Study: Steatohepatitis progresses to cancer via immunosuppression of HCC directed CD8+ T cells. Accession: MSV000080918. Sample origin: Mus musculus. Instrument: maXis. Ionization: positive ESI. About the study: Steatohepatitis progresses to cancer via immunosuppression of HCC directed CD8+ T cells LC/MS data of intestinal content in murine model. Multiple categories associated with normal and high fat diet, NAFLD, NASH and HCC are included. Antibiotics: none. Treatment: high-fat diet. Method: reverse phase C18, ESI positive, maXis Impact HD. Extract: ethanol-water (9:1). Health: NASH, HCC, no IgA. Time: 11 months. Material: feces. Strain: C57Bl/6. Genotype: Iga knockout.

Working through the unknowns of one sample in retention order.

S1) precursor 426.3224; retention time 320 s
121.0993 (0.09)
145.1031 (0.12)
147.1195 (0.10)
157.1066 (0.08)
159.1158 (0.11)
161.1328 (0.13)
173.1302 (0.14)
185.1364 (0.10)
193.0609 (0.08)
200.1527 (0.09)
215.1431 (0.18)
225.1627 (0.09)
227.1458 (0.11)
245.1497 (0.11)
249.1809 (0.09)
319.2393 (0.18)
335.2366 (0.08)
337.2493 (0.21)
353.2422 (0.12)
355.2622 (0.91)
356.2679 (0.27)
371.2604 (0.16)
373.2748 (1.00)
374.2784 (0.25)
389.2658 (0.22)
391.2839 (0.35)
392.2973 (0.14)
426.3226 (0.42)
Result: Composition C24H44NO5+; not identified further.

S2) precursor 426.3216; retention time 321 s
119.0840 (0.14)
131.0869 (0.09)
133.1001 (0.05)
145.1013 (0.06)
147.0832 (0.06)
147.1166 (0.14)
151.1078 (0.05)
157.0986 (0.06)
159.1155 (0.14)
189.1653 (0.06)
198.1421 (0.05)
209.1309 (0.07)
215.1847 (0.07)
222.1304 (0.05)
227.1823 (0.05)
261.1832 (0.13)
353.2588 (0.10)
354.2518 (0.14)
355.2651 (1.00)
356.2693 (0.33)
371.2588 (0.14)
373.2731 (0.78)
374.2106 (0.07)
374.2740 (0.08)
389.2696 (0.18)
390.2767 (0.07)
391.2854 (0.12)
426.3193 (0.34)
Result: Composition C24H44NO5+; not identified further. A better scan would help confirm this.

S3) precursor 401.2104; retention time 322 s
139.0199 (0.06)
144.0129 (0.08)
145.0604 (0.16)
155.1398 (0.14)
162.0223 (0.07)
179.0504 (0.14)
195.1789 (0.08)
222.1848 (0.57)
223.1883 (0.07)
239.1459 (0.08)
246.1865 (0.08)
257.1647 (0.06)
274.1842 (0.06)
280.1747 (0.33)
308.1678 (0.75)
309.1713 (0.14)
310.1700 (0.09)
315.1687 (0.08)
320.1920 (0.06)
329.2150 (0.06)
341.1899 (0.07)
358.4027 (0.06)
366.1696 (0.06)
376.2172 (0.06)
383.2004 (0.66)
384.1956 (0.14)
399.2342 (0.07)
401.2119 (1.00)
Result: Fragments with one fitting formula: 145.0604 C5H9N2O3+.

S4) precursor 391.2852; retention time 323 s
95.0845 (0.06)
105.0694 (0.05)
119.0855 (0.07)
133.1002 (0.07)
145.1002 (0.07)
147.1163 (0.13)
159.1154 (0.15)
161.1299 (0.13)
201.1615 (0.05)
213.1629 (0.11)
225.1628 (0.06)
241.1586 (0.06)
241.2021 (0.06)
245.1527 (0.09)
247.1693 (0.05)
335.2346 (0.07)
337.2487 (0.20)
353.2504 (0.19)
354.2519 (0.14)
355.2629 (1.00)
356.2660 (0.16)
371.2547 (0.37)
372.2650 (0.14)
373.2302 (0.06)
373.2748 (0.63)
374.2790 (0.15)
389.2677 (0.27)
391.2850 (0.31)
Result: Composition C24H39O4+; not identified further. May be an in-source fragment.

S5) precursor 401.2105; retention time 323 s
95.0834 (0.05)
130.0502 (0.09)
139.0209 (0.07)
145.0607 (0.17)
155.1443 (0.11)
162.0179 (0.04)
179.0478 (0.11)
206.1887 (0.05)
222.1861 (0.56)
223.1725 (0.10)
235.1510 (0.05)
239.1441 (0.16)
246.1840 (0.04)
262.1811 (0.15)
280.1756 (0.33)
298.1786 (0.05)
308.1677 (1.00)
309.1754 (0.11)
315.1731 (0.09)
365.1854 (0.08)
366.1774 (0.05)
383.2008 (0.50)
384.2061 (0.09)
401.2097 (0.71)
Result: Composition C19H33N2O5S+; not identified further. A better scan would help confirm this.

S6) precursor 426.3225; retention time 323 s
80.0611 (0.05)
133.0926 (0.08)
134.1022 (0.05)
147.1162 (0.12) <C11H15+>
159.1179 (0.15)
171.1128 (0.09)
183.1199 (0.06)
185.1300 (0.06)
199.1504 (0.07)
209.1317 (0.09) <C16H17+>
223.1474 (0.06) <C17H19+>
253.2036 (0.08)
261.1915 (0.06)
313.2127 (0.08)
337.2562 (0.05)
353.2508 (0.36)
355.2627 (1.00) <C24H35O2+>
356.2677 (0.28)
371.2573 (0.56)
372.2636 (0.23)
373.2740 (0.90) <C24H37O3+>
374.2791 (0.23)
375.2587 (0.05)
389.2690 (0.26)
391.2815 (0.16) <C24H39O4+>
407.2761 (0.06)
424.3086 (0.08)
426.3209 (0.52) <C24H44NO5+ precursor>
Result: [M+NH4]+ of C24H40O5; probably cholic acid, CC(CCC(=O)O)C1CCC2C3C(O)CC4CC(O)CCC4(C)C3CC(O)C12C or a near isomer. Class: Steroids and steroid derivatives.
Possible structures for C24H40O5 [M+NH4]+ (probability): cholic acid, CC(CCC(=O)O)C1CCC2C3C(O)CC4CC(O)CCC4(C)C3CC(O)C12C 0.14 | Muricholic acid, CC(CCC(=O)O)C1CCC2C3C(O)C(O)C4CC(O)CCC4(C)C3CCC12C 0.06 | 1,3,12-Trihydroxycholan-24-oic acid, CC(CCC(=O)O)C1CCC2C3CCC4CC(O)CC(O)C4(C)C3CC(O)C12C 0.04 | something else 0.76

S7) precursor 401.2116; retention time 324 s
116.0159 (0.06) <C4H6NOS+>
130.0513 (0.07)
145.0605 (0.47) <C5H9N2O3+>
147.0267 (0.05) <C9H7S+>
155.1415 (0.06)
162.0212 (0.08) <C5H8NO3S+>
163.1417 (0.06)
179.0495 (0.08) <C13H7O+>
206.1917 (0.06)
222.1849 (0.72) <C14H24NO+>
223.1709 (0.13)
223.1875 (0.14)
239.1490 (0.15)
240.1489 (0.07)
240.1935 (0.09)
262.1759 (0.12)
280.1736 (0.45)
281.1774 (0.08)
298.1887 (0.06)
308.1683 (1.00) <C17H26NO2S+>
309.1725 (0.20)
310.1744 (0.08)
315.1753 (0.06)
365.1982 (0.07)
383.2009 (0.59)
384.2037 (0.18)
385.2045 (0.09)
401.2104 (0.88) <C19H33N2O5S+ precursor>
Result: Ion C19H33N2O5S+, likely [M+H]+ of C19H32N2O5S; structure open.

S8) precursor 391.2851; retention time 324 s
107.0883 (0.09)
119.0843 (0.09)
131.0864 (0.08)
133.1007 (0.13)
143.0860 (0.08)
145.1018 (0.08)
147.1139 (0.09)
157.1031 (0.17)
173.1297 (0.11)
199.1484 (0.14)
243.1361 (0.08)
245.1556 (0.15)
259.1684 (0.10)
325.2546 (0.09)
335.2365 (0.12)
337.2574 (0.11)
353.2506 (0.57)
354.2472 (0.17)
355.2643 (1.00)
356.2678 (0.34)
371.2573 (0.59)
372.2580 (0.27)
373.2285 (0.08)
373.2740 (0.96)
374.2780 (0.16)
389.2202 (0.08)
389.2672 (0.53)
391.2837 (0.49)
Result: Composition C24H39O4+; not identified further. A better scan would help confirm this.

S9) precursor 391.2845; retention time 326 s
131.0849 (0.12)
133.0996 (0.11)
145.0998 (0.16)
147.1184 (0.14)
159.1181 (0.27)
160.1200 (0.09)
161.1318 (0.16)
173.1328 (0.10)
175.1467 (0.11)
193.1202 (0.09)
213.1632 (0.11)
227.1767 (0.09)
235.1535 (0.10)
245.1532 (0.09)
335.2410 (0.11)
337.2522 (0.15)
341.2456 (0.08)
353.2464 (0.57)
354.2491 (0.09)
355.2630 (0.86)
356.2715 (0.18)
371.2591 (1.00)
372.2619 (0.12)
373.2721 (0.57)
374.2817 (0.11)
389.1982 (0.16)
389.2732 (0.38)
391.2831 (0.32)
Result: Composition C24H39O4+; not identified further. A better scan would help confirm this.

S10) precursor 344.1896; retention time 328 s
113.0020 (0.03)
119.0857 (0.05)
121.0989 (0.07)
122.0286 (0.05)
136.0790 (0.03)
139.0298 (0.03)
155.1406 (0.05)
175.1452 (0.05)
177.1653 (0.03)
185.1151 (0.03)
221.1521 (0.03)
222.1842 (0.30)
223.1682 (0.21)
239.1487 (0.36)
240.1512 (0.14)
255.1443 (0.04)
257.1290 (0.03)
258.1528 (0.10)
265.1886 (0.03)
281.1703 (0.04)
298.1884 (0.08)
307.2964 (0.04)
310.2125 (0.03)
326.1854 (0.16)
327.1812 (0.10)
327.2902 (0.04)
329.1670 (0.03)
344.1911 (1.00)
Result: Fragments with one fitting formula: 119.0857 C9H11+.

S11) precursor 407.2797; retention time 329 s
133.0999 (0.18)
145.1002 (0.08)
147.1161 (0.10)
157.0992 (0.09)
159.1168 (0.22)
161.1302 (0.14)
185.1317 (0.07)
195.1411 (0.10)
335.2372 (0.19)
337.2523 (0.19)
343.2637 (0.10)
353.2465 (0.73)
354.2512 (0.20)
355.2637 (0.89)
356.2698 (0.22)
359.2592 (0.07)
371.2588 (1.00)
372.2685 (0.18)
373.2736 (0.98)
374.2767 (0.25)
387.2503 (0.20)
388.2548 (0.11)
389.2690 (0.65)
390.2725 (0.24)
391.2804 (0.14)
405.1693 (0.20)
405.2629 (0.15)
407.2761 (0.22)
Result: Composition C24H39O5+; not identified further.

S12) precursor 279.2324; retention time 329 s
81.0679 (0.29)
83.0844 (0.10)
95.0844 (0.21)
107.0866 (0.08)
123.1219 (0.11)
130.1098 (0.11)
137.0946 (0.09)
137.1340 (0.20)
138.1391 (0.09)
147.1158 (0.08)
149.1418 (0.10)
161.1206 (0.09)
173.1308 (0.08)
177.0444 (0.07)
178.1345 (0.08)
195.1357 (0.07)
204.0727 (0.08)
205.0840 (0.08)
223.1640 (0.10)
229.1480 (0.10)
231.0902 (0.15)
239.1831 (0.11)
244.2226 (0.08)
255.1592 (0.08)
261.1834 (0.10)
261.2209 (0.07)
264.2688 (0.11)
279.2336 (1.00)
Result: Losses from the precursor: H2O to 261.2209. Fragments with one fitting formula: 147.1158 C11H15+.

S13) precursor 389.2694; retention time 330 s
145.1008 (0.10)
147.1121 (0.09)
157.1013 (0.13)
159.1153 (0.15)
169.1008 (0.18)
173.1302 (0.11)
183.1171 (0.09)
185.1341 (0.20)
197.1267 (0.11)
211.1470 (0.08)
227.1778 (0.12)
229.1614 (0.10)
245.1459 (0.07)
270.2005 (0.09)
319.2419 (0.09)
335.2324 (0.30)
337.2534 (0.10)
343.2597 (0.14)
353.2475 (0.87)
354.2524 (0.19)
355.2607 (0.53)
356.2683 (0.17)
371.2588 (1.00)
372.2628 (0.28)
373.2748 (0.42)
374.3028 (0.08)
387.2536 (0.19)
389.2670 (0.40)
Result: Composition C24H37O4+; not identified further.

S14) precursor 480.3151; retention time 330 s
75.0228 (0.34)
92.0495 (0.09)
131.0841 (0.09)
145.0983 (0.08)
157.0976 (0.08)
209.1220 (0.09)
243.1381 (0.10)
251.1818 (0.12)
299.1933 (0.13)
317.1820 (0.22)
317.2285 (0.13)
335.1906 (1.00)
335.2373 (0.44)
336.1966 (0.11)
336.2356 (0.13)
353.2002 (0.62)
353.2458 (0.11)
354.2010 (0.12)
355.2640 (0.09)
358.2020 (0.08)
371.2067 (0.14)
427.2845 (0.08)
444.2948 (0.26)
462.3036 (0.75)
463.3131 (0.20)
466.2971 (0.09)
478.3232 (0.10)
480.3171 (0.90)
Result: Tentative formulas, best first: C27H46NO4S+ (score 0.81, explains 70%). Under C27H46NO4S+: main product ions: 466.2971 C26H44NO4S+, 462.3036 C27H44NO3S+, 427.2845 C24H43O4S+, 358.2020 C18H32NO4S+, 355.2640 C21H39O2S+, 353.2458 C24H33O2+, 336.2356 C20H34NOS+, 335.2373 C24H31O+, 317.2285 C21H33S+, 251.1818 C16H27S+, 243.1381 C16H19O2+, 92.0495 C6H6N+. Losses from the precursor: H2O to 462.3036.

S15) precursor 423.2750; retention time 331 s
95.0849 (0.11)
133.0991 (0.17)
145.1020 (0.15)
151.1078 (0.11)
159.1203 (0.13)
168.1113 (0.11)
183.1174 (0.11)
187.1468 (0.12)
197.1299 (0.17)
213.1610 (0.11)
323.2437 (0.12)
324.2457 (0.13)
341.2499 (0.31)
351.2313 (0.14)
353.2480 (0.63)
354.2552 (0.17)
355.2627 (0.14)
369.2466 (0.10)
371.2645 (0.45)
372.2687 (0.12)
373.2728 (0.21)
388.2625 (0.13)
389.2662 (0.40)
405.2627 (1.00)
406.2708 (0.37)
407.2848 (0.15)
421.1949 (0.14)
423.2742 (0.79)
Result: Composition C24H39O6+; not identified further.
